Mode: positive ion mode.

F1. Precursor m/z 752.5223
peaks = {87.0424: (2, "C4H7O2+"), 89.0534: 2, 121.0624: 4, 133.0843: 12, 134.0685: 1, 147.0809: (3, "C10H11O+"), 165.0924: 3, 177.1062: 2, 199.0964: (2, "C10H15O4+"), 219.1273: 2, 233.1844: 4, 233.2128: 3, 234.2005: 3, 259.2112: 2, 277.2224: 6, 278.2276: 3, 297.0092: (1, "C8H9O12+"), 321.2469: 2, 735.4814: (5, "C38H71O13+ (NH3 lost)"), 736.4960: 5, 750.5261: 2, 752.5183: (100, "C38H74NO13+ precursor")}
Tentative composition C38H74NO13+. This scan alone may not settle the call. Observed at 9.1 min.

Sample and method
Species: Citrus sinensis
Acquired on: maXis 4G
Extract: ethanol (100%)
Material: leaf
Study: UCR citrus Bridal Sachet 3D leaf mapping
